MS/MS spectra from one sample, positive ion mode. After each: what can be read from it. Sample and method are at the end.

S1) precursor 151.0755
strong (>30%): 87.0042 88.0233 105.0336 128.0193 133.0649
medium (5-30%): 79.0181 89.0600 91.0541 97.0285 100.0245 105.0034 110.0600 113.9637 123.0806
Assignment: C9H11O2+; most likely C9H10O2 as [M+H]+. No structure assigned. Retention time: 4.0 min.

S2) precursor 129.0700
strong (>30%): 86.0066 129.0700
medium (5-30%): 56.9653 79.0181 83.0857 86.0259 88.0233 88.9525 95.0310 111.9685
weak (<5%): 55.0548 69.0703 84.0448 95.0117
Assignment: Best ion formula, uncertain: C10H9+. Retention time: 4.3 min.

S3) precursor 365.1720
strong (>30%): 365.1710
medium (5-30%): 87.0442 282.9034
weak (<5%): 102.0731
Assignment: C21H26NaO4+; most likely C21H26O4 as [M+Na]+. No structure assigned. Another ion of the same compound would help confirm this. (p = 0.78). Retention time: 4.3 min.
Assigned peaks: 87.0442 C4H7O2+; 365.1710 C21H26NaO4+ (precursor)

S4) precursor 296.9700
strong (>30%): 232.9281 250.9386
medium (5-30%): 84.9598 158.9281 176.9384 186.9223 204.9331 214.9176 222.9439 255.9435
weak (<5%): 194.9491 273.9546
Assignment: Likely inorganic or metal-containing ion. (p = 0.80). Retention time: 4.3 min.

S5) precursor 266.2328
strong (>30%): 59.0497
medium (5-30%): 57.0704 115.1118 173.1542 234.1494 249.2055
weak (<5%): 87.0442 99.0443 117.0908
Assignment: [M+NH4]+ of C13H28O4; a weak lead is Tri(propylene glycol) butyl ether, CCCCOCC(C)OCC(C)OCC(C)O or something close to it. (p = 0.56). Retention time: 4.0 min.
Assigned peaks: 57.0704 C4H9+; 59.0497 C3H7O+; 115.1118 C7H15O+; 173.1542 C10H21O2+ (loss of C3H11NO2); 249.2055 C13H29O4+ (loss of NH3)
Candidates for C13H28O4 [M+NH4]+, with the chance of each: Tri(propylene glycol) butyl ether, CCCCOCC(C)OCC(C)OCC(C)O: 0.37; 3-[3-(3-butoxypropoxy)propoxy]propan-1-ol, CCCCOCCCOCCCOCCCO: 0.14; other: 0.49

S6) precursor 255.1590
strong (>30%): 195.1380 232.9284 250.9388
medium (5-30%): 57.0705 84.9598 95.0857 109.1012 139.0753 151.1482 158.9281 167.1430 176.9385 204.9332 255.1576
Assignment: C14H23O4+; most likely C14H22O4 as [M+H]+. No structure assigned. (p = 0.87). Retention time: 4.2 min.
Assigned peaks: 57.0705 C4H9+; 95.0857 C7H11+; 109.1012 C8H13+; 139.0753 C8H11O2+; 151.1482 C11H19+; 167.1430 C11H19O+ (loss of C3H4O3); 195.1380 C12H19O2+ (loss of C2H4O2); 255.1576 C14H23O4+ (precursor)

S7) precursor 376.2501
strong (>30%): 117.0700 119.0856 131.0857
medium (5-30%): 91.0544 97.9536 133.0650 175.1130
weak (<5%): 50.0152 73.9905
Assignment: Best ion formula, uncertain: C20H35NNaO4+. Another ion of the same compound would help confirm this. (p = 0.75). Retention time: 4.3 min.
Assigned peaks: 91.0544 C7H7+; 117.0700 C9H9+; 119.0856 C9H11+; 131.0857 C10H11+; 133.0650 C9H9O+; 175.1130 C12H15O+

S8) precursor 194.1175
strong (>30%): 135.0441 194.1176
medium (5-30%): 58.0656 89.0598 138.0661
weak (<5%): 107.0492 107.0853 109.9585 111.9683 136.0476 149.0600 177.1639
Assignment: Tentatively (4-carboxyphenyl)methyl-trimethylazanium, C[N+](C)(C)Cc1ccc(C(=O)O)cc1 (C11H16NO2, [M]+). (p = 0.55). Retention time: 4.0 min.
Assigned peaks: 58.0656 C3H8N+; 107.0492 C7H7O+ (loss of C4H9NO); 135.0441 C8H7O2+ (loss of C3H9N); 194.1176 C11H16NO2+ (precursor)
Candidates for C11H16NO2 [M]+, with the chance of each: (4-carboxyphenyl)methyl-trimethylazanium, C[N+](C)(C)Cc1ccc(C(=O)O)cc1: 0.55; (3-carboxyphenyl)methyl-trimethylazanium, C[N+](C)(C)Cc1cccc(C(=O)O)c1: 0.06; other: 0.39

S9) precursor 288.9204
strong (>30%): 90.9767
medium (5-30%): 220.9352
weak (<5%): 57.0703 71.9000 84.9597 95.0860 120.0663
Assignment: Likely inorganic or metal-containing ion. (p = 0.80). Retention time: 4.3 min.

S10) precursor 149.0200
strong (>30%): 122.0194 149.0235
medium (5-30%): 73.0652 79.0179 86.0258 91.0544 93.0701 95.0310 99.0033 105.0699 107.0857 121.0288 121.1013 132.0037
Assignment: No confident formula. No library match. Retention time: 3.9 min.

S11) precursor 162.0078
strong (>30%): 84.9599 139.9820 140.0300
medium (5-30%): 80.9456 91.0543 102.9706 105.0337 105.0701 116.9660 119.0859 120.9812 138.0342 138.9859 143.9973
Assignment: Likely inorganic or metal-containing ion. (p = 0.80). Retention time: 4.2 min.

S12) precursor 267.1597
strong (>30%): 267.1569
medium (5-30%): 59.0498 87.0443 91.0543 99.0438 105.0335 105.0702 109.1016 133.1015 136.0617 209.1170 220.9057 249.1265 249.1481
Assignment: C15H23O4+; most likely C15H22O4 as [M+H]+. No structure assigned. (p = 0.84). Retention time: 4.1 min.
Assigned peaks: 59.0498 C3H7O+; 87.0443 C4H7O2+; 91.0543 C7H7+; 99.0438 C5H7O2+; 105.0335 C7H5O+; 105.0702 C8H9+; 109.1016 C8H13+; 133.1015 C10H13+; 209.1170 C12H17O3+ (loss of C3H6O); 249.1481 C15H21O3+ (loss of H2O); 267.1569 C15H23O4+ (precursor)
Candidates for C15H22O4 [M+H]+, with the chance of each: CC1=COC2OC3(C)CCC4C(C)CCC1C24OO3: 0.06; CC1(C(=O)O)COC2(OC1)C1CC3CC(C1)CC2C3: 0.04; CC1CCCC23OC2C2(O)OOC(C)(C)C2=CC13C: 0.03; Deoxyartemisinin, CC1CCC2C(C)C(=O)OC3OC4(C)CCC1C32O4: 0.03; other: 0.84

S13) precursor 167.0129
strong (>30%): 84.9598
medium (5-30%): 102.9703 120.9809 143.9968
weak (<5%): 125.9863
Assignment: Likely inorganic or metal-containing ion. (p = 0.80). Retention time: 4.2 min.

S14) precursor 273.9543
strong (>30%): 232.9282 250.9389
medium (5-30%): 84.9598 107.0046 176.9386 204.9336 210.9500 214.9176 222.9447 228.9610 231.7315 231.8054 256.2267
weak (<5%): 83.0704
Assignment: Likely inorganic or metal-containing ion. (p = 0.80). Retention time: 4.3 min.

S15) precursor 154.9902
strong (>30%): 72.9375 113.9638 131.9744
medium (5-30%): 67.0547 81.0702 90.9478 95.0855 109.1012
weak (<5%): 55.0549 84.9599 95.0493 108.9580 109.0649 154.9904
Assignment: Likely inorganic or metal-containing ion. (p = 0.80). Retention time: 4.2 min.

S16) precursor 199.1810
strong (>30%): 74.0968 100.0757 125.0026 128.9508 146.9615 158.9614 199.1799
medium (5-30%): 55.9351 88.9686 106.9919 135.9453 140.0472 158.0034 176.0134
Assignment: Best ion formula, uncertain: C11H23N2O+. A better scan would help confirm this. Much of the strong signal is not assigned to this ion. Retention time: 3.9 min.

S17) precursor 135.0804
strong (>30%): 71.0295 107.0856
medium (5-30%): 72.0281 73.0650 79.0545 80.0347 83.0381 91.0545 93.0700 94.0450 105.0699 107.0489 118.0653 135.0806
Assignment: Ion formula C9H11O+; adduct and structure open. Retention time: 4.2 min.

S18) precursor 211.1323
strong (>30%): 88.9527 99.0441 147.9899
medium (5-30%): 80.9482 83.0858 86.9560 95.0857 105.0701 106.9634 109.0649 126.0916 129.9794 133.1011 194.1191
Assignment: C12H19O3+; most likely C12H18O3 as [M+H]+. No structure assigned. Much of the strong signal is not assigned to this ion. Retention time: 4.0 min.

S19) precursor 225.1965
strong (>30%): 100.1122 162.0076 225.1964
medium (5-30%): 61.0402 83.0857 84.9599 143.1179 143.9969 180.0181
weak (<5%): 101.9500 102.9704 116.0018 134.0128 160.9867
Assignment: C13H24N2O, seen as [M+H]+; assigned to Dicyclohexylurea, O=C(NC1CCCCC1)NC1CCCCC1. Retention time: 4.2 min.

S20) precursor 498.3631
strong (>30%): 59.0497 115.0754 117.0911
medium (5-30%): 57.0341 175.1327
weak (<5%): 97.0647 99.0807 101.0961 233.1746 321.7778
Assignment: C24H52NO9+; most likely C24H48O9 as [M+NH4]+. No structure assigned. (p = 0.88). Retention time: 4.0 min.
Assigned peaks: 57.0341 C3H5O+; 59.0497 C3H7O+; 115.0754 C6H11O2+; 117.0911 C6H13O2+; 175.1327 C9H19O3+

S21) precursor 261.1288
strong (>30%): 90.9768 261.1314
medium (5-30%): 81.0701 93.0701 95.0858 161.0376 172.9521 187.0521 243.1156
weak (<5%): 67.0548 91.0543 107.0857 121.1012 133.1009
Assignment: Ion formula C10H22NaO6+; adduct and structure open. Another ion of the same compound would help confirm this. Much of the strong signal is not assigned to this ion. Retention time: 4.1 min.

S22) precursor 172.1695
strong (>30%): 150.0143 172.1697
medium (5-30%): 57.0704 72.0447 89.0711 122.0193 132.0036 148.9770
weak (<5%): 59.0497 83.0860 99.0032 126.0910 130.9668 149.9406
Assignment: C10H22NO+; most likely C10H21NO as [M+H]+. No structure assigned. Retention time: 4.0 min.

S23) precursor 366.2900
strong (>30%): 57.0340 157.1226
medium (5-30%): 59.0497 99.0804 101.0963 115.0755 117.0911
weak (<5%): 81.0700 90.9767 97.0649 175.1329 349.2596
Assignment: Low-mass fragments fit 59.0497 C3H7O+, 57.0340 C3H5O+. No confident formula. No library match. Retention time: 4.1 min.

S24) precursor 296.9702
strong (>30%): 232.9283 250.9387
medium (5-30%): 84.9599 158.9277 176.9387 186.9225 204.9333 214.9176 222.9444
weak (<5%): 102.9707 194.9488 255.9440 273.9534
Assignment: Likely inorganic or metal-containing ion. (p = 0.80). Retention time: 3.9 min.

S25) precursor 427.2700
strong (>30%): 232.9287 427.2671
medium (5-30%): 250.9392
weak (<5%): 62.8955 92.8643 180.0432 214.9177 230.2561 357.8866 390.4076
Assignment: Best ion formula, uncertain: C23H39O7+. A better scan would help confirm this. Retention time: 4.1 min.

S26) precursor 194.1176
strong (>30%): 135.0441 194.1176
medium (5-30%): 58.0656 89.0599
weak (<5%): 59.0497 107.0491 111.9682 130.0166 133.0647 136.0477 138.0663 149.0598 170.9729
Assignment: Tentatively (4-carboxyphenyl)methyl-trimethylazanium, C[N+](C)(C)Cc1ccc(C(=O)O)cc1 (C11H16NO2, [M]+). (p = 0.56). Retention time: 4.3 min.
Assigned peaks: 58.0656 C3H8N+; 107.0491 C7H7O+ (loss of C4H9NO); 133.0647 C9H9O+ (loss of C2H7NO); 135.0441 C8H7O2+ (loss of C3H9N); 194.1176 C11H16NO2+ (precursor)
Candidates for C11H16NO2 [M]+, with the chance of each: (4-carboxyphenyl)methyl-trimethylazanium, C[N+](C)(C)Cc1ccc(C(=O)O)cc1: 0.56; (3-carboxyphenyl)methyl-trimethylazanium, C[N+](C)(C)Cc1cccc(C(=O)O)c1: 0.06; other: 0.38

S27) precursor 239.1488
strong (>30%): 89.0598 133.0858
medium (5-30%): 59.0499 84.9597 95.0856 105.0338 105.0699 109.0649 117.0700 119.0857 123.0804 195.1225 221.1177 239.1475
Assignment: Likely pentaethylene glycol, OCCOCCOCCOCCOCCO (C10H22O6, [M+H]+). Class: Organooxygen compounds. (p = 0.74). Retention time: 4.1 min.
Assigned peaks: 59.0499 C3H7O+; 89.0598 C4H9O2+ (*CCOCCO); 95.0856 C7H11+; 105.0338 C7H5O+; 105.0699 C8H9+; 109.0649 C7H9O+; 117.0700 C9H9+; 119.0857 C9H11+; 123.0804 C8H11O+; 133.0858 C6H13O3+ (*CCOCCOCCO); 195.1225 C8H19O5+ (loss of C2H4O); 239.1475 C10H23O6+ (precursor)
Candidates for C10H22O6 [M+H]+, with the chance of each: pentaethylene glycol, OCCOCCOCCOCCOCCO: 0.74; other: 0.26

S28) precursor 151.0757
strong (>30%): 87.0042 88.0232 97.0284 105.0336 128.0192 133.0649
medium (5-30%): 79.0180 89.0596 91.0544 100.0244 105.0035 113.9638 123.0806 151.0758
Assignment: C9H11O2+; most likely C9H10O2 as [M+H]+. No structure assigned. Much of the strong signal is not assigned to this ion. Retention time: 4.3 min.

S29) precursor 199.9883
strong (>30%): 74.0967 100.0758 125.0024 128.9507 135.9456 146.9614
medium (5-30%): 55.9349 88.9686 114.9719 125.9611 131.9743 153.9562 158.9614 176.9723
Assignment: Likely inorganic or metal-containing ion. (p = 0.80). Retention time: 4.2 min.

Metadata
Organism or sample type: Homo sapiens
Instrument: Q Exactive
Method: C18 positive ESI, Q Exactive
Material: standard mix of compounds
Run type: standard
Dataset: Amerindians UrbanizationGradient
Repository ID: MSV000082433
